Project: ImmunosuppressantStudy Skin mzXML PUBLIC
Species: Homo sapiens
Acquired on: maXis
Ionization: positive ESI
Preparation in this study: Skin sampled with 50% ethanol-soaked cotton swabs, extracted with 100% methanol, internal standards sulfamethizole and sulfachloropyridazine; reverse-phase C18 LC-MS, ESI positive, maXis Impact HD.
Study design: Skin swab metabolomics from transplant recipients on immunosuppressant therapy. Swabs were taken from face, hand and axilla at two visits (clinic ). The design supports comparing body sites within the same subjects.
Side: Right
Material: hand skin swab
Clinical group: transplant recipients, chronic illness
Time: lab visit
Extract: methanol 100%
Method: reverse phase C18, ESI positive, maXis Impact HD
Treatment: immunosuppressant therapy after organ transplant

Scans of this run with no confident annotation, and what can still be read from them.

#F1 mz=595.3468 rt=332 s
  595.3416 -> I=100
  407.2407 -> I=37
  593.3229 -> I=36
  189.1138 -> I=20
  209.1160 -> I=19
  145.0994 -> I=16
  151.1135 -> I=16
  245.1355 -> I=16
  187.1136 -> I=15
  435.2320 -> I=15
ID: Unknown.

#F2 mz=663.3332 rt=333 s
  663.3339 -> I=100 [C33H52NaO12+ (precursor)]
  475.2308 -> I=26
  249.1114 -> I=24
  437.2171 -> I=13
  227.1264 -> I=12
  476.2329 -> I=10
  211.0958 -> I=7 [C11H15O4+]
  661.3693 -> I=6
  189.1103 -> I=6
  250.1117 -> I=5
ID: Ion C33H52NaO12+, likely [M+Na]+ of C33H52O12; structure open. This ion alone may not settle the call.

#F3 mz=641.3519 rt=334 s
  227.1280 -> I=100 [C12H19O4+]
  397.2228 -> I=23 [C21H33O7+]
  453.2448 -> I=20
  125.0953 -> I=18 [C8H13O+]
  189.1146 -> I=18
  228.1338 -> I=16
  163.1114 -> I=15 [C11H15O+]
  209.1206 -> I=11
  639.3387 -> I=11
  181.1231 -> I=10 [C11H17O2+]
ID: Ion C33H53O12+, likely [M+H]+ of C33H52O12; structure open.

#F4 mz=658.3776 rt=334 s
  227.1273 -> I=100 [C12H19O4+]
  415.2310 -> I=29 [C21H35O8+]
  397.2189 -> I=27
  453.2497 -> I=25 [C24H37O8+]
  228.1294 -> I=19
  623.3405 -> I=19 [C33H51O11+ loss of H2O + NH3]
  163.1123 -> I=17 [C11H15O+]
  93.0686 -> I=13
  229.1426 -> I=12 [C12H21O4+]
  125.0928 -> I=12
ID: Ion C33H56NO12+, likely [M+NH4]+ of C33H52O12; structure open. This scan alone may not settle the call.

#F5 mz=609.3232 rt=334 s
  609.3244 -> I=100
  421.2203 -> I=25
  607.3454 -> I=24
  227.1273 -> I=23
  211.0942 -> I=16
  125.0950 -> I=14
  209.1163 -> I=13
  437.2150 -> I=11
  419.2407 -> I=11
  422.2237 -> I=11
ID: Ion formula probably C30H50NaO11+. This ion alone may not settle the call.

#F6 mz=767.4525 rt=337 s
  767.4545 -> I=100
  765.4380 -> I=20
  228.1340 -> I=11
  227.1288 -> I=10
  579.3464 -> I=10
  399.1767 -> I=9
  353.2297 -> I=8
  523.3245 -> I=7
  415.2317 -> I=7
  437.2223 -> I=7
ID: Ion formula probably C39H68NaO13+. This ion alone may not settle the call.

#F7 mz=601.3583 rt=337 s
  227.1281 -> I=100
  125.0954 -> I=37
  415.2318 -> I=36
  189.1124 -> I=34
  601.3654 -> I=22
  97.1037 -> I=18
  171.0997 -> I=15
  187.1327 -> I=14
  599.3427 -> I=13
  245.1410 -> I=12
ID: No confident match or formula.

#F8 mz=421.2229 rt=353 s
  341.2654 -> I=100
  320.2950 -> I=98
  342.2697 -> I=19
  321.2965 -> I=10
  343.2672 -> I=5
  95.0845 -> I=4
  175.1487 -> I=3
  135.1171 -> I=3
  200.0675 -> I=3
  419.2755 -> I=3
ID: [M+Na]+ of C18H38O7S; a weak lead is 2-[2-(2-dodecoxyethoxy)ethoxy]ethyl hydrogen sulfate, CCCCCCCCCCCCOCCOCCOCCOS(=O)(=O)O or something close to it. Some main peaks are unassigned, so the spectrum may be mixed.

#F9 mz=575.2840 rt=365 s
  575.2844 -> I=100 [C29H44NaO10+ (precursor)]
  455.3352 -> I=9
  245.1364 -> I=9 [C10H22NaO5+]
  227.1977 -> I=8
  107.0847 -> I=7 [C8H11+]
  228.1345 -> I=6
  189.1071 -> I=6
  205.1273 -> I=6
  151.1110 -> I=5 [C10H15O+]
  109.1013 -> I=5 [C8H13+]
ID: Ion formula probably C29H44NaO10+. This scan alone may not settle the call.

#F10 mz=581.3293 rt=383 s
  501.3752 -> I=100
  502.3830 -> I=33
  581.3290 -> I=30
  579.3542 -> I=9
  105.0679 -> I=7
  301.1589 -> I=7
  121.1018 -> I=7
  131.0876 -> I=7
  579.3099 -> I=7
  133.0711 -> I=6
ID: Ion formula probably C29H50NaO10+. This scan alone may not settle the call. Some main peaks are unassigned, so the spectrum may be mixed.

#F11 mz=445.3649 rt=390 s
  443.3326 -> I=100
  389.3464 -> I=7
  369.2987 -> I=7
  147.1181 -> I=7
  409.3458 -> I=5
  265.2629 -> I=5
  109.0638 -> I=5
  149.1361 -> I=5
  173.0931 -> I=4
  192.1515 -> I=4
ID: Ion formula probably C29H49O3+. This scan alone may not settle the call. Some main peaks are unassigned, so the spectrum may be mixed.

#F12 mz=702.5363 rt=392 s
  133.0856 -> I=100 [C6H13O3+]
  177.1129 -> I=43 [C8H17O4+]
  685.5099 -> I=37 [C35H73O12+ loss of NH3]
  702.5330 -> I=27 [C35H76NO12+ (precursor)]
  89.0592 -> I=22 [C4H9O2+]
  315.2917 -> I=17 [C22H37N+•]
  135.0795 -> I=16 [C9H11O+]
  117.0894 -> I=16
  221.1385 -> I=16 [C10H21O5+]
  183.2100 -> I=15 [C13H27+]
ID: Ion C35H76NO12+, likely [M+NH4]+ of C35H72O12; structure open.
Chance of each structure for C35H72O12 [M+NH4]+: 30% CCCCCCCCCCCCCOCCOCCOCCOCCOCCOCCOCCOCCOCCOCCOCCO; 3% CC(C)CCCCCCCCCCOCCOCCOCCOCCOCCOCCOCCOCCOCCOCCOCCO; 67% something else

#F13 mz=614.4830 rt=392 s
  133.0863 -> I=100 [C6H13O3+]
  177.1128 -> I=45 [C8H17O4+]
  597.4607 -> I=25 [C31H65O10+ loss of NH3]
  137.0960 -> I=19 [C9H13O+]
  315.2874 -> I=19
  95.0830 -> I=19
  415.2499 -> I=18
  131.0862 -> I=17 [C10H11+]
  183.1382 -> I=16 [C11H19O2+]
  89.0588 -> I=16 [C4H9O2+]
ID: Ion formula probably C31H68NO10+. Likely class: Organooxygen compounds.
Chance of each structure for C31H64O10 [M+NH4]+: 21% CCCCCCCCCCCCCOCCOCCOCCOCCOCCOCCOCCOCCOCCO; 7% CC(C)CCCCCCCCCCOCCOCCOCCOCCOCCOCCOCCOCCOCCO; 3% COCCCCCCC(OC)C(CCCCCCCCOCCOCCOCCOCCOCCOCCO)OC; 3% CCCCCCCOCCOCCOCCOCCOCCOCCOCCOCCOCCOCCCCCC; 66% something else

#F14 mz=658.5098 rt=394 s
  133.0865 -> I=100 [C6H13O3+]
  177.1114 -> I=51 [C8H17O4+]
  89.0595 -> I=44 [C4H9O2+]
  183.2112 -> I=37 [C13H27+]
  641.4818 -> I=30 [C33H69O11+ loss of NH3]
  227.1286 -> I=29 [C12H19O4+]
  658.5020 -> I=27
  117.0906 -> I=21 [C6H13O2+]
  221.1418 -> I=21 [C13H19NO2+•]
  459.2784 -> I=21 [C20H43O11+]
ID: Ion formula probably C33H72NO11+.

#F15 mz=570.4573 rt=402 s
  133.0856 -> I=100 [C6H13O3+]
  89.0600 -> I=44 [C4H9O2+]
  177.1136 -> I=42
  255.2302 -> I=31
  371.2264 -> I=29 [C16H35O9+]
  221.1404 -> I=28 [C13H19NO2+•]
  553.4283 -> I=28 [C29H61O9+ loss of NH3]
  227.2365 -> I=17 [C15H31O+]
  183.2117 -> I=17 [C13H27+]
  554.4244 -> I=16 [C28H60NO9+ loss of CH4]
ID: Ion formula probably C29H64NO9+. Likely class: Organooxygen compounds.

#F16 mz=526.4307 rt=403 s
  133.0853 -> I=100
  177.1115 -> I=53
  327.2027 -> I=45 [C14H31O8+]
  89.0592 -> I=40
  283.1792 -> I=25
  255.2319 -> I=20 [C16H31O2+]
  134.0899 -> I=14
  145.1014 -> I=12 [C11H13+]
  509.4022 -> I=12 [C27H57O8+ loss of NH3]
  85.1007 -> I=12 [C6H13+]
ID: Ion formula probably C27H60NO8+. Likely class: Organooxygen compounds.
Chance of each structure for C27H56O8 [M+NH4]+: 14% CCCCCCCCCCCCCOCCOCCOCCOCCOCCOCCOCCO; 5% CC(C)CCCCCCCCCCOCCOCCOCCOCCOCCOCCOCCO; 81% something else

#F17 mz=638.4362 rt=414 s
  184.0734 -> I=100 [C5H15NO4P+]
  559.4161 -> I=15 [C31H60O6P+ loss of CH5NO3]
  255.2309 -> I=14 [C16H31O2+]
  638.4348 -> I=8 [C32H65NO9P+ (precursor)]
  283.2648 -> I=6 [C18H35O2+]
  636.3964 -> I=6
  227.1285 -> I=6 [C12H19O4+]
  635.4559 -> I=5
  327.2278 -> I=5 [C15H36O5P+]
  109.1000 -> I=4
ID: Tentatively the lipid PS O-26:0 (C32H64NO9P, [M+H]+). This scan alone may not settle the call.

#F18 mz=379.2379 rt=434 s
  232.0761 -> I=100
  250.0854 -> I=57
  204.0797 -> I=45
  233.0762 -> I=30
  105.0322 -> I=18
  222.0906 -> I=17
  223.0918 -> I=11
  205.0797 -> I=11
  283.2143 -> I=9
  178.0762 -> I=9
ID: Composition C24H31N2O2+; not identified further. This scan alone may not settle the call. Some main peaks are unassigned, so the spectrum may be mixed.

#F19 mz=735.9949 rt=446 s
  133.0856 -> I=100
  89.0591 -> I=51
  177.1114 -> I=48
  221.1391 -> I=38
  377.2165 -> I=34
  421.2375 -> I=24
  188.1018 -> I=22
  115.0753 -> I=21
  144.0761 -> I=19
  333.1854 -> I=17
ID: Low-mass fragments fit 144.0761 C5H10N3O2+, 89.0591 C4H9O2+.

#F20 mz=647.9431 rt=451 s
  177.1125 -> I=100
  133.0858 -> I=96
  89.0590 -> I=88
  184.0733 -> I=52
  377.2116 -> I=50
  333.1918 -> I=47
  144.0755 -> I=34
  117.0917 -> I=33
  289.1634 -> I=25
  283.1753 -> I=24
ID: Low-mass fragments fit 117.0917 C6H13O2+, 89.0590 C4H9O2+.

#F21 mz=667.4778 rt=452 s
  184.0737 -> I=100 [C5H15NO4P+]
  665.4388 -> I=33
  664.4302 -> I=13
  133.0859 -> I=13
  109.1068 -> I=10
  185.0753 -> I=9
  493.3528 -> I=8
  177.1102 -> I=7
  377.2087 -> I=7
  179.1066 -> I=7 [C11H15O2+]
ID: Ion formula probably C37H68N2O6P+.

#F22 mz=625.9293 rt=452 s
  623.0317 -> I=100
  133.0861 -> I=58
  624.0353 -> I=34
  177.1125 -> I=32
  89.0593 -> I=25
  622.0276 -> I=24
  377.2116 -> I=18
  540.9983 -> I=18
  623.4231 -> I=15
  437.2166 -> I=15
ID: Low-mass fragments fit 89.0593 C4H9O2+.

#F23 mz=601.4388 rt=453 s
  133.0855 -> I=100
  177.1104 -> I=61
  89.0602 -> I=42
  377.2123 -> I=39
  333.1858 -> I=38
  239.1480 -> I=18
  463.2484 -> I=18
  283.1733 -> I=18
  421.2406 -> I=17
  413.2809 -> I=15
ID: Low-mass fragments fit 89.0602 C4H9O2+.

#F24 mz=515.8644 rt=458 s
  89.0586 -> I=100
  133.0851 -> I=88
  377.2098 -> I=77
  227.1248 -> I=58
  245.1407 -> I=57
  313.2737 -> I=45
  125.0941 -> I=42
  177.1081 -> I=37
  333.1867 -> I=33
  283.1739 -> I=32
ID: Not annotated.

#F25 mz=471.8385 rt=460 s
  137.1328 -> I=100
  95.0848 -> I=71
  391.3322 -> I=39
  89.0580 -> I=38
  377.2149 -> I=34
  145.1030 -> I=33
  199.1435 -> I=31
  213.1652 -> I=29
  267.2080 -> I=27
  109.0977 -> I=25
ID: Low-mass fragments fit 137.1328 C10H17+, 95.0848 C7H11+.

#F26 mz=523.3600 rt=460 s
  523.3586 -> I=100 [C28H52NaO7+ (precursor)]
  521.3445 -> I=54
  211.0936 -> I=24 [C9H16NaO4+]
  209.0782 -> I=24 [C9H14NaO4+]
  313.2742 -> I=23 [C19H37O3+]
  267.1191 -> I=9 [C12H20NaO5+]
  265.1046 -> I=6 [C12H18NaO5+]
  133.0865 -> I=5
  227.1753 -> I=5
  177.1126 -> I=4
ID: Composition C28H52NaO7+; not identified further. Likely class: Glycerolipids.

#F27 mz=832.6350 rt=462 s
  177.1126 -> I=100 [C8H17O4+]
  133.0861 -> I=96 [C6H13O3+]
  832.6362 -> I=58 [C42H90NO14+ (precursor)]
  89.0586 -> I=37
  313.3095 -> I=30 [C20H41O2+]
  225.2556 -> I=25
  816.6142 -> I=22
  221.1378 -> I=22 [C10H21O5+]
  815.6009 -> I=19
  134.0885 -> I=19
ID: Ion C42H90NO14+, likely [M+NH4]+ of C42H86O14; structure open.
Chance of each structure for C42H86O14 [M+NH4]+: 26% CCCCCCCCCCCCCCCCOCCOCCOCCOCCOCCOCCOCCOCCOCCOCCOCCOCCOCCO; 74% something else

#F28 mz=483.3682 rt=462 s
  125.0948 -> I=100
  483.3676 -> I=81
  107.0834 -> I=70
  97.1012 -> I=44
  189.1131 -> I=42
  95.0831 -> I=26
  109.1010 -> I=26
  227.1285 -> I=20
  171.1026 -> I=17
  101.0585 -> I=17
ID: Ion formula probably C28H51O6+.

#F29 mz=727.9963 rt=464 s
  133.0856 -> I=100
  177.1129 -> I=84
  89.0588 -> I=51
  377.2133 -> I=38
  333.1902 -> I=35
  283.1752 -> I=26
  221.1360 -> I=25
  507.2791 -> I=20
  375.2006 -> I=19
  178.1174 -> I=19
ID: Low-mass fragments fit 89.0588 C4H9O2+.

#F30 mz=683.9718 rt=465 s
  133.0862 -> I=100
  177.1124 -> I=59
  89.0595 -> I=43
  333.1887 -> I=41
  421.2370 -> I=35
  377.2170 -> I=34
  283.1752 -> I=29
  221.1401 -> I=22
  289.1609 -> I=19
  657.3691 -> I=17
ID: Low-mass fragments fit 89.0595 C4H9O2+.
